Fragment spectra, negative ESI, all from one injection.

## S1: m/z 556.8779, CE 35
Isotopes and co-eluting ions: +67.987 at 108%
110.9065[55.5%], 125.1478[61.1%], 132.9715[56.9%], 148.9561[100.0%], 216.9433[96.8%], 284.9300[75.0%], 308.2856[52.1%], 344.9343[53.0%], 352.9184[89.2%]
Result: Likely inorganic or metal-containing ion. Estimated probability 0.65. tR 0.7 min.

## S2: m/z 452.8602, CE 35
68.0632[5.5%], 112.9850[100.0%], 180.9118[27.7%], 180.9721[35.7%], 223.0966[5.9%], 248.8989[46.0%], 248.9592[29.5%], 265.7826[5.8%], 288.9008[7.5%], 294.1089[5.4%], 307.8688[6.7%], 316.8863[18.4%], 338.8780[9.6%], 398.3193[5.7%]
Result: Likely inorganic or metal-containing ion. Estimated probability 0.80. The spectrum may be mixed. tR 0.7 min.

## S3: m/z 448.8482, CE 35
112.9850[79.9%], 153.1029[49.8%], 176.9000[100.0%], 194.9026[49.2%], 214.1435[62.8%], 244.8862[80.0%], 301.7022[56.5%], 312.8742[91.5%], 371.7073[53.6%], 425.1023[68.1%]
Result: Likely inorganic or metal-containing ion. Estimated probability 0.65. The spectrum may be mixed. tR 0.8 min.

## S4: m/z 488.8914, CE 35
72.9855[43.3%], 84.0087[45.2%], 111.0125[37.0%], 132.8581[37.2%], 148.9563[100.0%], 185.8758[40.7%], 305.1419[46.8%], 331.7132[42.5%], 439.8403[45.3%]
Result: Likely inorganic or metal-containing ion. Estimated probability 0.65. The spectrum may be mixed. tR 0.7 min.

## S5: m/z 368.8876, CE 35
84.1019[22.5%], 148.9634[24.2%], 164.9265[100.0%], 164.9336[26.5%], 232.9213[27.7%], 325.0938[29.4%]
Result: Likely inorganic or metal-containing ion. This scan alone may not settle the call. Estimated probability 0.78. The spectrum may be mixed. tR 0.9 min.

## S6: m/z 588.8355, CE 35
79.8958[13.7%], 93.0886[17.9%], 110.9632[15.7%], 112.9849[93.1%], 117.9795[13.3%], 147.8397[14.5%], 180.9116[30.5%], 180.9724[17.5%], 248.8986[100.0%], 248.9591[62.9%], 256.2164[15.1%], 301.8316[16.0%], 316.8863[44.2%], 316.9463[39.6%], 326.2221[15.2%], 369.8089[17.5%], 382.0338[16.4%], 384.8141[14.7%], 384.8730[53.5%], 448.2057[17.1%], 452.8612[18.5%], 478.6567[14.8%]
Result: Likely inorganic or metal-containing ion. Estimated probability 0.80. The spectrum may be mixed. tR 0.8 min.

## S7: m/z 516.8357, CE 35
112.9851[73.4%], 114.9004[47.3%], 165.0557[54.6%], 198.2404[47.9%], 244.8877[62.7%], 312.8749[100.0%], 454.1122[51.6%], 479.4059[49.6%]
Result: Likely inorganic or metal-containing ion. This scan alone may not settle the call. Estimated probability 0.78. The spectrum may be mixed. tR 0.8 min.

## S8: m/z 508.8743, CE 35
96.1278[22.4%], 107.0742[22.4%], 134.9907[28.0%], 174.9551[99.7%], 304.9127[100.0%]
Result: Likely inorganic or metal-containing ion. This scan alone may not settle the call. Estimated probability 0.78. The spectrum may be mixed. tR 0.8 min.

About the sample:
Source: Homo sapiens
Mass spectrometer: Obitrap ID-X Tribrid
Method: HILIC, negative ESI, metabolomics
Clinical group: deceased body donor
Material: tibial bone
Time: 872 days post-mortem
Decomposition stage: Skeletonised
Study: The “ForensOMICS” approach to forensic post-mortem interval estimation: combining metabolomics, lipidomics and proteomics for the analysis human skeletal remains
